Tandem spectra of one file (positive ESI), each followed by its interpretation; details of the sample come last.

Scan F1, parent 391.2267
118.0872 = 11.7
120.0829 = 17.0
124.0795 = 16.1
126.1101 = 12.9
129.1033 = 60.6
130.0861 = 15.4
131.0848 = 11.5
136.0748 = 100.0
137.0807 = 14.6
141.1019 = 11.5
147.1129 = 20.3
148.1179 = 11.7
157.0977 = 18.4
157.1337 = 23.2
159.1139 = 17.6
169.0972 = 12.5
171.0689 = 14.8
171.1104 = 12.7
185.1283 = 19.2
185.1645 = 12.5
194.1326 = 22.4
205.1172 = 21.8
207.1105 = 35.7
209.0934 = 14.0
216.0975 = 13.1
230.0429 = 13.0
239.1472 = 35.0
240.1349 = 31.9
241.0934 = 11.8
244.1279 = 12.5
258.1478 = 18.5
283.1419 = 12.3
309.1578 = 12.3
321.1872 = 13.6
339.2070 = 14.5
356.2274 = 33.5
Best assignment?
Fragments with one fitting formula: 129.1033 C6H13N2O+, 118.0872 C5H12NO2+. Retention 2.1 min.

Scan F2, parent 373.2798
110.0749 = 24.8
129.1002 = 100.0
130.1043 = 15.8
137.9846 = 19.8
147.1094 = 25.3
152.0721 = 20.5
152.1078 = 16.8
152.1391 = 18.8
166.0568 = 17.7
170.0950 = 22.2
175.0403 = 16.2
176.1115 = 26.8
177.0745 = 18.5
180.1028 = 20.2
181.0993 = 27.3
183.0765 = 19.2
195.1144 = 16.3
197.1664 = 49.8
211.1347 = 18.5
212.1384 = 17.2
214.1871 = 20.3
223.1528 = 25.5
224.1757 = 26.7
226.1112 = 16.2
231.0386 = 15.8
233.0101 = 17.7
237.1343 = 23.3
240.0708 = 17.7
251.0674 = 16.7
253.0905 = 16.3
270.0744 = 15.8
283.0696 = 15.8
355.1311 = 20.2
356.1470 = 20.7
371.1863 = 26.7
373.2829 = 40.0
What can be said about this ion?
Composition C18H37N4O4+; not identified further. A better scan would help confirm this. Retention 2.1 min.

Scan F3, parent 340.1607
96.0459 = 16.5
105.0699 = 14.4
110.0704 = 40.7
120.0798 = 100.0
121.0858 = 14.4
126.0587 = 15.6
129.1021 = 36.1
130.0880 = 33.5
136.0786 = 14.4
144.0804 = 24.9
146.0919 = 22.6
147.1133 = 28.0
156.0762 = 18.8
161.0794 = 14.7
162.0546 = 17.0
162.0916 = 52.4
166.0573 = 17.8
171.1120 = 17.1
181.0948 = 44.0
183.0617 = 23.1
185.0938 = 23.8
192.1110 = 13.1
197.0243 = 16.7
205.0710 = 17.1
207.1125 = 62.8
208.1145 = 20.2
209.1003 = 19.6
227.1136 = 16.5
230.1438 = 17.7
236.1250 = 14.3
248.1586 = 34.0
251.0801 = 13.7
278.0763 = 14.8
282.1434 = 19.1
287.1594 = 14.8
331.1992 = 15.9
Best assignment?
Fragments with one fitting formula: 144.0804 C10H10N+, 105.0699 C8H9+. Retention 2.1 min.

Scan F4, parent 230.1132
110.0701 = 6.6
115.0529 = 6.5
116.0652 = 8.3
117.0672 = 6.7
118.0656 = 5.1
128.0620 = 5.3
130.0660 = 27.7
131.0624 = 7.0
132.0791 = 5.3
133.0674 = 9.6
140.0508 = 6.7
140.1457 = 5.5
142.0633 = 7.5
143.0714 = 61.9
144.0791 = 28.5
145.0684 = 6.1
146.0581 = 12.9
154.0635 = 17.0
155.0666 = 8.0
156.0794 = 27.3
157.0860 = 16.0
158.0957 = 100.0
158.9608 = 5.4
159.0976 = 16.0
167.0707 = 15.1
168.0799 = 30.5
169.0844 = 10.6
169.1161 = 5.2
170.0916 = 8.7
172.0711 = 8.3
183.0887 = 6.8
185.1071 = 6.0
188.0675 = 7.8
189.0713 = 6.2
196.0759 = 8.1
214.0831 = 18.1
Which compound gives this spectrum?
Not annotated. Retention 2.2 min.

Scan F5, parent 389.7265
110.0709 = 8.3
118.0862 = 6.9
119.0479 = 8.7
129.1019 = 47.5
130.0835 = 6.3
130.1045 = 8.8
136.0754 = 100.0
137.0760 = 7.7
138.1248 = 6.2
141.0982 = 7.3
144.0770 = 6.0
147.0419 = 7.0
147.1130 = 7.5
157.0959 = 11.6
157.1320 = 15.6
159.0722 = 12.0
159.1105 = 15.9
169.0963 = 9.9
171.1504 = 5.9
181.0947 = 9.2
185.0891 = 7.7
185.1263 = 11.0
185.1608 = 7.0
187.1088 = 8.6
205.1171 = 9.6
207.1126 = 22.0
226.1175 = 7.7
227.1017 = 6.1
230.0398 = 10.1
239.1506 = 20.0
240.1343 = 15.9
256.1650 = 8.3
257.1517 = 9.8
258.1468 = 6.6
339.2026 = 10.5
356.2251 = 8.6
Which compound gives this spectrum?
Fragments with one fitting formula: 118.0862 C5H12NO2+. Retention 2.2 min.

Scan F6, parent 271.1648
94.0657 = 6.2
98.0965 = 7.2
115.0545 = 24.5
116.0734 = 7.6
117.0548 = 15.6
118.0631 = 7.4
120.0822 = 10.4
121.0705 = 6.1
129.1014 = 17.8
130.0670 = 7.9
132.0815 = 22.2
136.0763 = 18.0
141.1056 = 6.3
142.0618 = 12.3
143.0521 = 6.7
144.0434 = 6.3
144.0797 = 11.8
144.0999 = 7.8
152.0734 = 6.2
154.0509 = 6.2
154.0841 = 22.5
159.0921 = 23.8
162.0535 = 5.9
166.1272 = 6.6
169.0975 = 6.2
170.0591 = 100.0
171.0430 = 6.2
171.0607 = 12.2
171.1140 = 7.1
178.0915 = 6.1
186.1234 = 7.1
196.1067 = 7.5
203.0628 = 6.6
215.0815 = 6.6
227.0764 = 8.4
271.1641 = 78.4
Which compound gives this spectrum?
Best ion formula, uncertain: C13H23N2O4+. This ion alone may not settle the call. (p = 0.65). Retention 2.2 min.
Peak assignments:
- m/z 271.1641 precursor
- m/z 169.0975 C8H13N2O2+
- m/z 159.0921 C10H11N2+
- m/z 154.0509 C7H8NO3+
- m/z 144.0797 C10H10N+
- m/z 144.0434 C9H6NO+
- m/z 136.0763 C8H10NO+
- m/z 132.0815 C9H10N+
- m/z 129.1014 C6H13N2O+
- m/z 117.0548 C5H9O3+
- m/z 115.0545 C9H7+
- m/z 98.0965 C6H12N+
- m/z 94.0657 C6H8N+

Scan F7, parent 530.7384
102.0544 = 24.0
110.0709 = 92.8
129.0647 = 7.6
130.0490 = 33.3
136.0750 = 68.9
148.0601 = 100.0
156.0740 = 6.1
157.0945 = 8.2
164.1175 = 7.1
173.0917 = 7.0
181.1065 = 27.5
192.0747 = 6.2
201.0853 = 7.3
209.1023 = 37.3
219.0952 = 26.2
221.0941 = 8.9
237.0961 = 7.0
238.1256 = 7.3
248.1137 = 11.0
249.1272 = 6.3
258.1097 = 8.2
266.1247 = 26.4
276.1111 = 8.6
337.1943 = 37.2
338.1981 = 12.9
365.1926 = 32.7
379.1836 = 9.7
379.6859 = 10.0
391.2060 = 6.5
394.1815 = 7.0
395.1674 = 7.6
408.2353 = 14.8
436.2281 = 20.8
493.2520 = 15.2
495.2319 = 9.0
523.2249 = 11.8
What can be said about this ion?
Fragments with one fitting formula: 102.0544 C4H8NO2+. Retention 2.2 min.

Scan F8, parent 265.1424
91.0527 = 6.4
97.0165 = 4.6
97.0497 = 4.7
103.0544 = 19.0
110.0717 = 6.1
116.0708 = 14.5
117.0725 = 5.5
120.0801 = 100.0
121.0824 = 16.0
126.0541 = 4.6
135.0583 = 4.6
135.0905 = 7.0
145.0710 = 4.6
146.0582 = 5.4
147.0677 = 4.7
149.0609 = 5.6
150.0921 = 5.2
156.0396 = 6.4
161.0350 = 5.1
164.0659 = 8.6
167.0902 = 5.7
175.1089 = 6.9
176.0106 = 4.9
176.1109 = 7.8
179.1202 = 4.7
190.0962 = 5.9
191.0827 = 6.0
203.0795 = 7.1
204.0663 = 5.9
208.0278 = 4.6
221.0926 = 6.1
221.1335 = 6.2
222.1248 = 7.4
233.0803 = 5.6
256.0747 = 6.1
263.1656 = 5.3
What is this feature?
Fragments with one fitting formula: 116.0708 C5H10NO2+, 103.0544 C8H7+. Retention 2.2 min.

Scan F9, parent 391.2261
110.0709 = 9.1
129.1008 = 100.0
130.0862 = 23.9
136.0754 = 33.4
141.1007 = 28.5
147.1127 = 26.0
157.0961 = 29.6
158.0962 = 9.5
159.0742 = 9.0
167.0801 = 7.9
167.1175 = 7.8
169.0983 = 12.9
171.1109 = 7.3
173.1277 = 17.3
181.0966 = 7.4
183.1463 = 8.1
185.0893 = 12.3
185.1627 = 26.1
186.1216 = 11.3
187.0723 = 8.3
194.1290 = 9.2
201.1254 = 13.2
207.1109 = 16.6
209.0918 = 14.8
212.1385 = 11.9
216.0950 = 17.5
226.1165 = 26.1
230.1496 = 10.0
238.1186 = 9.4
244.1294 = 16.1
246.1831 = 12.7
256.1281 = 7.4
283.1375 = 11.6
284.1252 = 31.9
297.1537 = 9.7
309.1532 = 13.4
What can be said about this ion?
Fragments with one fitting formula: 158.0962 C11H12N+. Retention 2.3 min.

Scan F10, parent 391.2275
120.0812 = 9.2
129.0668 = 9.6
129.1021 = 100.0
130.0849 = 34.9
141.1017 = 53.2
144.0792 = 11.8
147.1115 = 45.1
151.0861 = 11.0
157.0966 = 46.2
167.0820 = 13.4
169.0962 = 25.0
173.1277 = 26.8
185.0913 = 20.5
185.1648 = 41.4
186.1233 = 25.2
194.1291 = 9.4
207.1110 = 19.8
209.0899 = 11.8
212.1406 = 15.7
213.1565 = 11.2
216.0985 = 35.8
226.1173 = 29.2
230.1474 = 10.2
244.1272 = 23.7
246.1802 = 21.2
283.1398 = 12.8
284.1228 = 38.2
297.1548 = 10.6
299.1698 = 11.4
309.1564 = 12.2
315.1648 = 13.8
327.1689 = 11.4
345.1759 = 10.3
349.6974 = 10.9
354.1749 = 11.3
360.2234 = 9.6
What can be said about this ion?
Fragments with one fitting formula: 147.1115 C6H15N2O2+, 120.0812 C8H10N+. Retention 2.4 min.

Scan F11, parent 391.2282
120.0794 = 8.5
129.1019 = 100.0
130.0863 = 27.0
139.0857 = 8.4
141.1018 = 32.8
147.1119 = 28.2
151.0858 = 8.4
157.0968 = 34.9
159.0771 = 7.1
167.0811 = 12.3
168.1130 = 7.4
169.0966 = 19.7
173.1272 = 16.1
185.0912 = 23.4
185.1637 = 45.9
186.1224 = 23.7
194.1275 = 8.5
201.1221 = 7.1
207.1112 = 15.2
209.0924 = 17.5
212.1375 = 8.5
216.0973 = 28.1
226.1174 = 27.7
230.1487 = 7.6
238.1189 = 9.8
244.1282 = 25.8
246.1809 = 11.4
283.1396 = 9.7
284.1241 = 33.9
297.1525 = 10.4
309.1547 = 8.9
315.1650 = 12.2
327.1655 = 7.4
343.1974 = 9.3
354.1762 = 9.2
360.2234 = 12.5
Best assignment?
Fragments with one fitting formula: 147.1119 C6H15N2O2+. Retention 2.4 min.

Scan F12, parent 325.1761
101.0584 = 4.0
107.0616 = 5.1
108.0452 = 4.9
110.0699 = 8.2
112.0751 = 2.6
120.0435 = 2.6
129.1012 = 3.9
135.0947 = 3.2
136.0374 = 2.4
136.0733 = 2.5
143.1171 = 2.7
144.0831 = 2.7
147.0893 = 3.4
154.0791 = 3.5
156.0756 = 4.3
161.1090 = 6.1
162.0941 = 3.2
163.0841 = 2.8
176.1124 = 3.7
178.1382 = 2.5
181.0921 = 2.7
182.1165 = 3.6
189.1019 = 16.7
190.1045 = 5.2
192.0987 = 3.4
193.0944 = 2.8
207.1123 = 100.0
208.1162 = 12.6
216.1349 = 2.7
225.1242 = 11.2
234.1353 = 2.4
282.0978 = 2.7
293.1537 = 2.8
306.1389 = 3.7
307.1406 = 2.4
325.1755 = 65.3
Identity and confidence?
Best ion formula, uncertain: C16H25N2O5+. (p = 0.84). Retention 2.5 min.
Peak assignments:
- m/z 325.1755 precursor
- m/z 225.1242 C11H17N2O3+
- m/z 207.1123 C11H15N2O2+
- m/z 189.1019 C11H13N2O+
- m/z 108.0452 C6H6NO+

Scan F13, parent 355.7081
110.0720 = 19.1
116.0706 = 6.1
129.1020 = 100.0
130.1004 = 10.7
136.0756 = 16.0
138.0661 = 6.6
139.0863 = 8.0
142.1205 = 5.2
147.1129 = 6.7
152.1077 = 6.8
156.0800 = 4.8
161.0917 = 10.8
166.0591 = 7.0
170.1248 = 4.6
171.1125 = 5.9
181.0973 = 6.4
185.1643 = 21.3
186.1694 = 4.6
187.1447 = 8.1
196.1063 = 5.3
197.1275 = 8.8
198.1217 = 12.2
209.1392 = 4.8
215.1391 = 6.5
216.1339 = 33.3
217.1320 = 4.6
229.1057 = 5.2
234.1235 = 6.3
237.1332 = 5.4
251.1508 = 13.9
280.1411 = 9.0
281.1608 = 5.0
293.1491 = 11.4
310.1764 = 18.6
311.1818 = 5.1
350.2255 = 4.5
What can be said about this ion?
Fragments with one fitting formula: 152.1077 C9H14NO+, 116.0706 C5H10NO2+. Retention 2.6 min.

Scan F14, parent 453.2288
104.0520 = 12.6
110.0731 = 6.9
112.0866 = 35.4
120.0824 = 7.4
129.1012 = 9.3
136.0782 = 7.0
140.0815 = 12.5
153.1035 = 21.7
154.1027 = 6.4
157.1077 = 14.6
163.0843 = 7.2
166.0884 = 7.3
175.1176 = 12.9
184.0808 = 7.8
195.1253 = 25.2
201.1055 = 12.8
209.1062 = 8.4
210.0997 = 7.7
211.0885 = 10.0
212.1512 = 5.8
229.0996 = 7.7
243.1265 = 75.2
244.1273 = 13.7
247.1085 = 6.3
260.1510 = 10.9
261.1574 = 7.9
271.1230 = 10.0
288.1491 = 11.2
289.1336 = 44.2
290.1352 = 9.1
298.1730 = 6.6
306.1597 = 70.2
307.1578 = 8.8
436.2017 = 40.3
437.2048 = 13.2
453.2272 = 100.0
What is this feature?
Neutral losses: NH3 to 436.2017. Retention 2.6 min.

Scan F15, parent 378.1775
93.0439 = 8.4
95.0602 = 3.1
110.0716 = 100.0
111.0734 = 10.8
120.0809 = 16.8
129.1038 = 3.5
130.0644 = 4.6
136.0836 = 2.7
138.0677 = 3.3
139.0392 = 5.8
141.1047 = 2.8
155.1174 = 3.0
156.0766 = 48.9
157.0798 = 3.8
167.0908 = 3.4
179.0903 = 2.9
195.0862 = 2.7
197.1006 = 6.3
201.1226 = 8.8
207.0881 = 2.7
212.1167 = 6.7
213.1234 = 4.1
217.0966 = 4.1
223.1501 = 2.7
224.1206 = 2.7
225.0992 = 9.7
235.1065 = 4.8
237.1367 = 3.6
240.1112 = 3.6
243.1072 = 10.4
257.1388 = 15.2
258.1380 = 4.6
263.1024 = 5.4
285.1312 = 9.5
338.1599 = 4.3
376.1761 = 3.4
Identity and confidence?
Fragments with one fitting formula: 120.0809 C8H10N+. Possible markers: 120.0809 (phenylalanine immonium). Retention 2.6 min.

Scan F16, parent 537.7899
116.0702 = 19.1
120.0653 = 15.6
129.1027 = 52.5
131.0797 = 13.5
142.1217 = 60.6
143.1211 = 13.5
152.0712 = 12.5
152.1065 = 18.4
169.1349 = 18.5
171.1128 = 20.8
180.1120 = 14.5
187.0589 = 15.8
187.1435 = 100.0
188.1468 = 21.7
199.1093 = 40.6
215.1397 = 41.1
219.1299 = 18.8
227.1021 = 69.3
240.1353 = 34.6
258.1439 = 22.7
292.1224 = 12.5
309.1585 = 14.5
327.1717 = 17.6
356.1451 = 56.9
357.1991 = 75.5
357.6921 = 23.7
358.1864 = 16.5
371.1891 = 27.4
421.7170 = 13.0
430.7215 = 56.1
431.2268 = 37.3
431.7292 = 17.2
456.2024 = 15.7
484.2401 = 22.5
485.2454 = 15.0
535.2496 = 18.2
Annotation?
Fragments with one fitting formula: 152.0712 C8H10NO2+, 129.1027 C6H13N2O+, 120.0653 C4H10NO3+, 116.0702 C5H10NO2+. Retention 2.6 min.

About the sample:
Listed for the study as a whole: Homo sapiens, Rattus norvegicus
Instrument: maXis
Preparation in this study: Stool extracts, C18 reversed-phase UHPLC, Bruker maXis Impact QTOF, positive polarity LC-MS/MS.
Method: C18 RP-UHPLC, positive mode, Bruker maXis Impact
Material: stool
Data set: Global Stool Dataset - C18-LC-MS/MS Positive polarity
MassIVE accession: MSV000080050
